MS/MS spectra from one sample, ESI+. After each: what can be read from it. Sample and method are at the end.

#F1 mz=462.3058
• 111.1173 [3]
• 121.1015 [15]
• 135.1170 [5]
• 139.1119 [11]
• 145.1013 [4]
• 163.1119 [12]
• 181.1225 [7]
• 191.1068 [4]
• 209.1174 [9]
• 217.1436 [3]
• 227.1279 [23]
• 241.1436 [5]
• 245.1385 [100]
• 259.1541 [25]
Ion C23H44NO8+, likely [M+NH4]+ of C23H40O8; structure open. Confidence 0.72. It comes off at 9.3 min.
Peak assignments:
259.1541: C13H23O5+
245.1385: C12H21O5+
241.1436: C13H21O4+
227.1279: C12H19O4+
209.1174: C12H17O3+
191.1068: C12H15O2+
181.1225: C11H17O2+
163.1119: C11H15O+
139.1119: C9H15O+
135.1170: C10H15+
121.1015: C9H13+

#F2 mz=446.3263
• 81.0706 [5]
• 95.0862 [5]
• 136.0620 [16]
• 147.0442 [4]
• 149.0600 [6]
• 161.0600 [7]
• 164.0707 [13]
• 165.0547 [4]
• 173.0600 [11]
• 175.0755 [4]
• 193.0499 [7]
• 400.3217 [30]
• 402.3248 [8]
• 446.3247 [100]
Mass differences fit CH2O2 to 400.3217. By mass alone: 136.0620 C5H6N5+, 95.0862 C7H11+, 81.0706 C6H9+. Possible markers: 136.0620 (protonated adenine). Formula: undetermined. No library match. It comes off at 9.4 min.

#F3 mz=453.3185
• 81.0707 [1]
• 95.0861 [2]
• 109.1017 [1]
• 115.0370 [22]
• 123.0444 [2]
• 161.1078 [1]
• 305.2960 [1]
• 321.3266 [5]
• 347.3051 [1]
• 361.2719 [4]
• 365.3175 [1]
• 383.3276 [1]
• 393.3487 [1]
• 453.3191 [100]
Tentative composition C24H46NaO6+. Confidence 0.89. It comes off at 9.5 min.
Candidates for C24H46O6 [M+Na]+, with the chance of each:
Sorbitan stearate, CCCCCCCCCCCCCCCCCC(=O)OCC(O)C1OCC(O)C1O: 0.17
none of these: 0.83
Peak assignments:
453.3191: C24H46NaO6+ precursor
361.2719: C21H38NaO3+
123.0444: C7H7O2+
115.0370: C3H8NaO3+
95.0861: C7H11+
81.0707: C6H9+

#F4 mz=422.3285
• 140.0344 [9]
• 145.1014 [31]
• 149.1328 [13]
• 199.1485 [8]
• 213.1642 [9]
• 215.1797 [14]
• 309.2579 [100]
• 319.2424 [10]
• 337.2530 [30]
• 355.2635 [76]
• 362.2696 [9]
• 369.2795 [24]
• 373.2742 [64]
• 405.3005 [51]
Tentative formulas, best first: C25H44NO4+ 0.76. Assuming C25H44NO4+: assigned ions: 405.3005 C25H41O4+, 373.2742 C24H37O3+, 369.2795 C25H37O2+, 362.2696 C22H36NO3+, 355.2635 C24H35O2+, 337.2530 C24H33O+, 319.2424 C24H31+, 309.2579 C23H33+, 215.1797 C16H23+, 213.1642 C16H21+, 199.1485 C15H19+, 149.1328 C11H17+, 145.1014 C11H13+. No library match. It comes off at 9.4 min.

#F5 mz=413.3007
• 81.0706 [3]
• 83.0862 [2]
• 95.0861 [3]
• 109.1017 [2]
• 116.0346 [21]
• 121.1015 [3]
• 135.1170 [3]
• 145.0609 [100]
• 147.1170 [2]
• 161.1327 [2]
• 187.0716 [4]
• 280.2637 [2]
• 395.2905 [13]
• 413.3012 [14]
Tentative composition C20H46O6P+. May be an in-source fragment. It comes off at 9.3 min.

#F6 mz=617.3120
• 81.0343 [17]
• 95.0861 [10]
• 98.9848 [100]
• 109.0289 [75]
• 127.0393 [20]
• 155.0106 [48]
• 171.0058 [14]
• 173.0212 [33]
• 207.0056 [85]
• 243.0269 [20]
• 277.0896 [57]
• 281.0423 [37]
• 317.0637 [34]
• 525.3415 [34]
By mass alone: 127.0393 C6H7O3+, 109.0289 C6H5O2+, 95.0861 C7H11+, 81.0343 C5H5O+. Tentative formulas, best first: C28H50NaO13+ 0.11. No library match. It comes off at 9.2 min.

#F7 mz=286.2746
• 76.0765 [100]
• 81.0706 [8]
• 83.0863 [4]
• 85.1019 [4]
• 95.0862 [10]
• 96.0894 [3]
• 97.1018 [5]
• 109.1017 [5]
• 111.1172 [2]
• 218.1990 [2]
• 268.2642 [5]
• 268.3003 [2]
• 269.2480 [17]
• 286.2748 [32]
[M+H]+ of C17H35NO2; a weak lead is N-(2-hydroxypropyl)tetradecanamide, CCCCCCCCCCCCCC(=O)NCC(C)O or something close to it. Confidence 0.61. It comes off at 9.6 min.
Candidates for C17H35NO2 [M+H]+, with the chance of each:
N-(2-hydroxypropyl)tetradecanamide, CCCCCCCCCCCCCC(=O)NCC(C)O: 0.61
none of these: 0.39
Peak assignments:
286.2748: C17H36NO2+ precursor
269.2480: C17H33O2+
268.2642: C17H34NO+
109.1017: C8H13+
97.1018: C7H13+
95.0862: C7H11+
85.1019: C6H13+
83.0863: C6H11+
81.0706: C6H9+
76.0765: C3H10NO+

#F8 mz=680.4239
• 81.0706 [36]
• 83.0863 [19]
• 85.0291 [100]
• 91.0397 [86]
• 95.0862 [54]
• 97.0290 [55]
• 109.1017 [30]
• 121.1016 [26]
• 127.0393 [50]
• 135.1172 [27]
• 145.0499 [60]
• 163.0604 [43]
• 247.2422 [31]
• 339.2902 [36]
Tentative composition C33H62NO13+. It comes off at 9.2 min.
Peak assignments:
339.2902: C21H39O3+
247.2422: C18H31+
163.0604: C6H11O5+
145.0499: C6H9O4+
135.1172: C10H15+
127.0393: C6H7O3+
121.1016: C9H13+
109.1017: C8H13+
97.0290: C5H5O2+
95.0862: C7H11+
91.0397: C3H7O3+
85.0291: C4H5O2+
83.0863: C6H11+
81.0706: C6H9+

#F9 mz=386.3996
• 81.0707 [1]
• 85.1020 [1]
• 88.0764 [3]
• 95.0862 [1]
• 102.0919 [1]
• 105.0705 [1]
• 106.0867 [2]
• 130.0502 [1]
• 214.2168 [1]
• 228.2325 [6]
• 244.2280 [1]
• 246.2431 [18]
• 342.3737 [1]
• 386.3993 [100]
[M]+ of C24H52NO2; probably didecyl-bis(2-hydroxyethyl)azanium, CCCCCCCCCC[N+](CCO)(CCO)CCCCCCCCCC or a near isomer. Confidence 0.71. It comes off at 9.5 min.
Candidates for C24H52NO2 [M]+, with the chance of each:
didecyl-bis(2-hydroxyethyl)azanium, CCCCCCCCCC[N+](CCO)(CCO)CCCCCCCCCC: 0.71
none of these: 0.29
Peak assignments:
386.3993: C24H52NO2+ precursor
342.3737: C22H48NO+
246.2431: C14H32NO2+
244.2280: C14H30NO2+
228.2325: C14H30NO+
214.2168: C13H28NO+
106.0867: C4H12NO2+
102.0919: C5H12NO+
95.0862: C7H11+
88.0764: C4H10NO+

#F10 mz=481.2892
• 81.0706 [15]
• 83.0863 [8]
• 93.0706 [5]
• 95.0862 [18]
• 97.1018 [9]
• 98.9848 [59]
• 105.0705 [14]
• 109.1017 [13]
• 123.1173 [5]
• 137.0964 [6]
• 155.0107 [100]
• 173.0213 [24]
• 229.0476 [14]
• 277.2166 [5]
By mass alone: 137.0964 C9H13O+, 123.1173 C9H15+, 109.1017 C8H13+, 105.0705 C8H9+, 97.1018 C7H13+, 95.0862 C7H11+, 83.0863 C6H11+, 81.0706 C6H9+. Tentative formulas, best first: C23H42N2NaO7+ 0.16. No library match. It comes off at 9.5 min.

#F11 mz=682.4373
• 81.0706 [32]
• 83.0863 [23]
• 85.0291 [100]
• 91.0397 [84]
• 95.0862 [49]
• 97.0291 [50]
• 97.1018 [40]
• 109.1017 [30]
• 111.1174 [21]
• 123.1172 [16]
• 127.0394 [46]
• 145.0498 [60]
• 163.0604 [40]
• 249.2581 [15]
Ion C33H64NO13+, likely [M+NH4]+ of C33H60O13; structure open. Confidence 0.71. It comes off at 9.5 min.
Peak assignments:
249.2581: C18H33+
163.0604: C6H11O5+
145.0498: C6H9O4+
127.0394: C6H7O3+
123.1172: C9H15+
111.1174: C8H15+
109.1017: C8H13+
97.1018: C7H13+
97.0291: C5H5O2+
95.0862: C7H11+
91.0397: C3H7O3+
85.0291: C4H5O2+
83.0863: C6H11+
81.0706: C6H9+

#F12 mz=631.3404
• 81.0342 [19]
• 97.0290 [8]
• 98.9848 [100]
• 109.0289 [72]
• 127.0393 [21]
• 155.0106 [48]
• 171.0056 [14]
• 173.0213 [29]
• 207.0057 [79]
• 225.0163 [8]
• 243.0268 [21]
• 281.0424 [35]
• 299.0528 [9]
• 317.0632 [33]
By mass alone: 127.0393 C6H7O3+, 109.0289 C6H5O2+, 97.0290 C5H5O2+, 81.0342 C5H5O+. Formula: undetermined. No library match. It comes off at 9.4 min.

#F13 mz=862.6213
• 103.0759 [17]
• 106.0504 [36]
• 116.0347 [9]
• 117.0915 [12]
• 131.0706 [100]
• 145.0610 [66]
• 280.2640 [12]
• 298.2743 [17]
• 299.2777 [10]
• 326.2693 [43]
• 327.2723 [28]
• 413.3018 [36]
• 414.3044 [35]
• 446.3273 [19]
Tentative composition C44H85N4O12+. What was isolated is the M+1 isotope of that ion. Confidence 0.71. It comes off at 9.3 min.

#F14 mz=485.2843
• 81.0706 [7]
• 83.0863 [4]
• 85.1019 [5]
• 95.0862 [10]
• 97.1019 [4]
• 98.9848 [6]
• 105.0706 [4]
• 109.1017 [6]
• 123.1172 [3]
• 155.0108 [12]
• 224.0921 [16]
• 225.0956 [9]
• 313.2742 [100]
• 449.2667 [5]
By mass alone: 109.1017 C8H13+, 95.0862 C7H11+, 81.0706 C6H9+. Formula: undetermined. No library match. It comes off at 9.5 min.

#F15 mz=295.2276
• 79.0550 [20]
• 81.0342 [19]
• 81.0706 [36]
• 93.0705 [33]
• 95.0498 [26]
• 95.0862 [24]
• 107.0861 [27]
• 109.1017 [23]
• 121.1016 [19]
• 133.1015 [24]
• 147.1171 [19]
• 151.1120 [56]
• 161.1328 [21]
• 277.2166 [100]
Ion C18H31O3+, likely [M+H]+ of C18H30O3; structure open. Confidence 0.98. It comes off at 9.5 min.
Peak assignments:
277.2166: C18H29O2+
161.1328: C12H17+
151.1120: C10H15O+
147.1171: C11H15+
133.1015: C10H13+
121.1016: C9H13+
109.1017: C8H13+
107.0861: C8H11+
95.0862: C7H11+
95.0498: C6H7O+
93.0705: C7H9+
81.0706: C6H9+
81.0342: C5H5O+
79.0550: C6H7+

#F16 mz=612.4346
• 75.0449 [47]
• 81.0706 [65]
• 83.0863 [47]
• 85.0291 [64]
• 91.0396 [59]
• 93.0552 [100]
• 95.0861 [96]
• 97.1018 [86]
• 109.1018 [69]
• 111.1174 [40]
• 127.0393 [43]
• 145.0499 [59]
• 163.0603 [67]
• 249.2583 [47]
Ion C30H62NO11+, likely [M+NH4]+ of C30H58O11; structure open. Confidence 0.81. It comes off at 9.3 min.
Peak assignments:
249.2583: C18H33+
163.0603: C6H11O5+
145.0499: C6H9O4+
127.0393: C6H7O3+
111.1174: C8H15+
109.1018: C8H13+
97.1018: C7H13+
95.0861: C7H11+
93.0552: C3H9O3+
91.0396: C3H7O3+
85.0291: C4H5O2+
83.0863: C6H11+
81.0706: C6H9+
75.0449: C3H7O2+

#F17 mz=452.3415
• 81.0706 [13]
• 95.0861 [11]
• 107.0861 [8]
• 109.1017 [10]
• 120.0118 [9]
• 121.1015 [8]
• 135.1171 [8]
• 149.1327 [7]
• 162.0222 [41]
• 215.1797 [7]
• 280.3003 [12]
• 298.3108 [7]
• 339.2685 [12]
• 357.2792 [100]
By mass alone: 149.1327 C11H17+, 135.1171 C10H15+, 121.1015 C9H13+, 109.1017 C8H13+, 107.0861 C8H11+, 95.0861 C7H11+, 81.0706 C6H9+. Formula: undetermined. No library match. It comes off at 9.6 min.

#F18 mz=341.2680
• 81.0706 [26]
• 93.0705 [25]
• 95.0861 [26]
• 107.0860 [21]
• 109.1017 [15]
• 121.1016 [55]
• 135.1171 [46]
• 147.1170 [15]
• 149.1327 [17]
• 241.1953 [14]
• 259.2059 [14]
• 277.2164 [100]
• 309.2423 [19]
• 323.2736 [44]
Ion C20H37O4+, likely [M+H]+ of C20H36O4; structure open. Confidence 0.84. It comes off at 9.6 min.
Candidates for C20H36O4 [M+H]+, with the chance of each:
dimethyl (E)-octadec-9-enedioate, COC(=O)CCCCCCCC=CCCCCCCCC(=O)OC: 0.35
none of these: 0.65
Peak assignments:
309.2423: C19H33O3+
277.2164: C18H29O2+
259.2059: C18H27O+
241.1953: C18H25+
149.1327: C11H17+
147.1170: C11H15+
135.1171: C10H15+
121.1016: C9H13+
109.1017: C8H13+
107.0860: C8H11+
95.0861: C7H11+
93.0705: C7H9+
81.0706: C6H9+

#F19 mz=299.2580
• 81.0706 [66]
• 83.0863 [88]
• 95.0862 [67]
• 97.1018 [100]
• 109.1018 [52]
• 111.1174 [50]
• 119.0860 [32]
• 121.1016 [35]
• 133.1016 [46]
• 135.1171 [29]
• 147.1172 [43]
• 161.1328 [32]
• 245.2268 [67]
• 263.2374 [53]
Ion C18H35O3+, likely [M+H]+ of C18H34O3; structure open. Confidence 0.80. It comes off at 9.6 min.
Candidates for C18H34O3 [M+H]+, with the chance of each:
FA 18:1+1O, CCCCCCCCC1OC1CCCCCCCC(=O)O: 0.23
10-Oxooctadecanoic acid, CCCCCCCCC(=O)CCCCCCCCC(=O)O: 0.05
12-Oxooctadecanoic acid, CCCCCCC(=O)CCCCCCCCCCC(=O)O: 0.04
none of these: 0.68
Peak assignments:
263.2374: C18H31O+
245.2268: C18H29+
161.1328: C12H17+
147.1172: C11H15+
135.1171: C10H15+
133.1016: C10H13+
121.1016: C9H13+
119.0860: C9H11+
111.1174: C8H15+
109.1018: C8H13+
97.1018: C7H13+
95.0862: C7H11+
83.0863: C6H11+
81.0706: C6H9+

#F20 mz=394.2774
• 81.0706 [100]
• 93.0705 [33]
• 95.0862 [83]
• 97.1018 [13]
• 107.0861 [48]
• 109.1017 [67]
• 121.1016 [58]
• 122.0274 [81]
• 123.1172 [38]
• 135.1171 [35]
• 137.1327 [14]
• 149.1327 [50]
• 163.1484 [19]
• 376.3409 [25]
Tentatively S-geranylgeranyl-cysteine, CC(C)=CCCC(C)=CCCC(C)=CCCC(C)=CCSCC(N)C(=O)O (C23H39NO2S, [M+H]+). Confidence 0.58. It comes off at 9.3 min.
Candidates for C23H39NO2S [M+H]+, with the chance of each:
S-geranylgeranyl-cysteine, CC(C)=CCCC(C)=CCCC(C)=CCCC(C)=CCSCC(N)C(=O)O: 0.58
CC(C)=CCCC(C)=CCC(C=C(C)CCC=C(C)C)SCC(N)C(=O)O: 0.06
CC(C)=CCCC(C)=CCCC(C)=CCCC(C)=CCNC(CS)C(=O)O: 0.05
CC(C)=CCCC(C)=CCCC(C)=CCCC(C)=CCOC(=O)C(N)CS: 0.03
none of these: 0.28
Peak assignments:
163.1484: C12H19+
149.1327: C11H17+
137.1327: C10H17+
135.1171: C10H15+
123.1172: C9H15+
122.0274: C3H8NO2S+
121.1016: C9H13+
109.1017: C8H13+
107.0861: C8H11+
97.1018: C7H13+
95.0862: C7H11+
93.0705: C7H9+
81.0706: C6H9+

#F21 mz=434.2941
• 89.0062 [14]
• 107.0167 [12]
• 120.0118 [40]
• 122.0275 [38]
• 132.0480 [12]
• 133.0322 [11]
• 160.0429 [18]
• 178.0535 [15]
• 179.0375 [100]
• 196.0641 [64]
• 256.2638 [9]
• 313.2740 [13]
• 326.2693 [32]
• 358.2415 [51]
[M+H]+ of C22H43NO5S; a weak lead is CCCCCCCCCCCCCCCC(=O)NC(CSCC(O)CO)C(=O)O or something close to it. Likely class: Carboxylic acids and derivatives. Confidence 0.50. It comes off at 9.6 min.
Candidates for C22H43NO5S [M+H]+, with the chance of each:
CCCCCCCCCCCCCCCC(=O)NC(CSCC(O)CO)C(=O)O: 0.50
CCCCCCCCCCCCCCCC(=O)NC(CSC(CO)CO)C(=O)O: 0.09
none of these: 0.41
Peak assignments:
358.2415: C19H36NO3S+
326.2693: C19H36NO3+
313.2740: C19H37O3+
256.2638: C16H34NO+
196.0641: C6H14NO4S+
179.0375: C6H11O4S+
178.0535: C6H12NO3S+
160.0429: C6H10NO2S+
133.0322: C5H9O2S+
132.0480: C5H10NOS+
122.0275: C3H8NO2S+
120.0118: C3H6NO2S+
107.0167: C3H7O2S+
89.0062: C3H5OS+

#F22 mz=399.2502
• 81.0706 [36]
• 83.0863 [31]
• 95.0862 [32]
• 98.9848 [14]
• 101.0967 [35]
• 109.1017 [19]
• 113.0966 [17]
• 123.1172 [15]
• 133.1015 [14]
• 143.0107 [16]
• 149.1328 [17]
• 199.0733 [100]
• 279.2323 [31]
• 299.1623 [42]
Tentatively Tri(butoxyethyl)phosphate, CCCCOCCOP(=O)(OCCOCCCC)OCCOCCCC (C18H39O7P, [M+H]+). Confidence 0.56. It comes off at 9.5 min.
Candidates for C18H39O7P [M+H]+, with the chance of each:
Tri(butoxyethyl)phosphate, CCCCOCCOP(=O)(OCCOCCCC)OCCOCCCC: 0.56
none of these: 0.44
Peak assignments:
299.1623: C12H28O6P+
199.0733: C6H16O5P+
149.1328: C11H17+
143.0107: C2H8O5P+
133.1015: C10H13+
123.1172: C9H15+
113.0966: C7H13O+
109.1017: C8H13+
101.0967: C6H13O+
98.9848: H4O4P+
95.0862: C7H11+
83.0863: C6H11+
81.0706: C6H9+

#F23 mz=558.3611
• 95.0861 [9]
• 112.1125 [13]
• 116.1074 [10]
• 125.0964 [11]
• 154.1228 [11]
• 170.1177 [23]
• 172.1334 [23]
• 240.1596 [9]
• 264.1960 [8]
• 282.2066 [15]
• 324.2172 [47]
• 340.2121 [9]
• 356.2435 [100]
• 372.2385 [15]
By mass alone: 125.0964 C8H13O+, 116.1074 C6H14NO+, 112.1125 C7H14N+, 95.0861 C7H11+. Formula: undetermined. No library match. It comes off at 9.4 min.

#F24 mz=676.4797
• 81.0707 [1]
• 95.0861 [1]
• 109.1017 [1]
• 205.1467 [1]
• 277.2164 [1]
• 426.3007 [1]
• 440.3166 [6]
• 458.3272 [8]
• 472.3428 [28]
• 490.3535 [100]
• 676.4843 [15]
Tentative formulas, best first: C39H66NO8+ 0.86. If right, neutral C39H65NO8, [M+H]+. Assuming C39H66NO8+: fragment formulas: 490.3535 C29H48NO5+, 472.3428 C29H46NO4+, 458.3272 C28H44NO4+, 440.3166 C28H42NO3+. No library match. It comes off at 9.5 min.

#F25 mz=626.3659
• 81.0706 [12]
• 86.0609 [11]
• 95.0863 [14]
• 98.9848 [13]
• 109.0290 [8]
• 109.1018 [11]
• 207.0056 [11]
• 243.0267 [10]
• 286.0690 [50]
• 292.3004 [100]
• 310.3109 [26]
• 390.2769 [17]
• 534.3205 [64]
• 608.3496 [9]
By mass alone: 109.1018 C8H13+, 109.0290 C6H5O2+, 95.0863 C7H11+, 86.0609 C4H8NO+, 81.0706 C6H9+. Tentative formulas, best first: C29H57NO11P+ 0.11. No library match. It comes off at 9.4 min.

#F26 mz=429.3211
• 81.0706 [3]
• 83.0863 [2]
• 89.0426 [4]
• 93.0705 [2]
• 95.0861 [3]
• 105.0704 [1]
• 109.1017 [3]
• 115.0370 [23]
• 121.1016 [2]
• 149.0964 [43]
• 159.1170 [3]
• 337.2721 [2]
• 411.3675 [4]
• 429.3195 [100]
Ion C22H46NaO6+, likely [M+Na]+ of C22H46O6; structure open. Confidence 0.70. It comes off at 9.7 min.
Peak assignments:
429.3195: C22H46NaO6+ precursor
159.1170: C12H15+
149.0964: C10H13O+
121.1016: C9H13+
115.0370: C3H8NaO3+
109.1017: C8H13+
95.0861: C7H11+
81.0706: C6H9+

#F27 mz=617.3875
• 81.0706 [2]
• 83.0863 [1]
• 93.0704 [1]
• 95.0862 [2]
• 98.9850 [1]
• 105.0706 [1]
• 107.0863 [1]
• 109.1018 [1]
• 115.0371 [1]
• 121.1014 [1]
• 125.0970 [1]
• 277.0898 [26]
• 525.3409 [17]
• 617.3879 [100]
Ion C30H58NaO11+, likely [M+Na]+ of C30H58O11; structure open. Confidence 0.70. It comes off at 9.3 min.
Peak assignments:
617.3879: C30H58NaO11+ precursor
525.3409: C27H50NaO8+
277.0898: C9H18NaO8+
121.1014: C9H13+
107.0863: C8H11+
95.0862: C7H11+
93.0704: C7H9+
81.0706: C6H9+

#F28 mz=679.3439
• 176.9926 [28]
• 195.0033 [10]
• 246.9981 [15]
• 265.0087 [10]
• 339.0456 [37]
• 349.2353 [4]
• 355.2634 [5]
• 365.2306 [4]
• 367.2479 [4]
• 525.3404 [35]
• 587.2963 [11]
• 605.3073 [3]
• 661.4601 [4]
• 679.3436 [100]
Tentative composition C30H57NaO13P+. Confidence 0.51. It comes off at 9.7 min.
Peak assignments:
679.3436: C30H57NaO13P+ precursor
587.2963: C27H49NaO10P+
525.3404: C27H50NaO8+
365.2306: C19H34NaO5+
349.2353: C19H34NaO4+
265.0087: C6H11NaO8P+
246.9981: C6H9NaO7P+
195.0033: C3H9NaO6P+
176.9926: C3H7NaO5P+

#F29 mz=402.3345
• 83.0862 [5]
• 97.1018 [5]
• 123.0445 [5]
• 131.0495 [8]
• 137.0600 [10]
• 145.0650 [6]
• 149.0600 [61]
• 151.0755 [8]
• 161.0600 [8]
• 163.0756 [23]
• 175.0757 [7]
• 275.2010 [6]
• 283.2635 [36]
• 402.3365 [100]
Tentative composition C26H44NO2+. Confidence 0.71. It comes off at 9.4 min.
Peak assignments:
402.3365: C26H44NO2+ precursor
283.2635: C18H35O2+
275.2010: C18H27O2+
175.0757: C11H11O2+
163.0756: C10H11O2+
161.0600: C10H9O2+
151.0755: C9H11O2+
149.0600: C9H9O2+
145.0650: C10H9O+
137.0600: C8H9O2+
131.0495: C9H7O+
123.0445: C7H7O2+
97.1018: C7H13+
83.0862: C6H11+

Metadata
Organism or sample type: Mus musculus
Acquired on: Q Exactive
Study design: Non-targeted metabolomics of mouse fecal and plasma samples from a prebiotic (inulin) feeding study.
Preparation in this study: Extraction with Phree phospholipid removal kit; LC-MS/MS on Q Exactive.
Treatment: inulin prebiotic
Extract: Phree phospholipid removal kit
Material: feces
Project: Plasma and Fecal Samples
MassIVE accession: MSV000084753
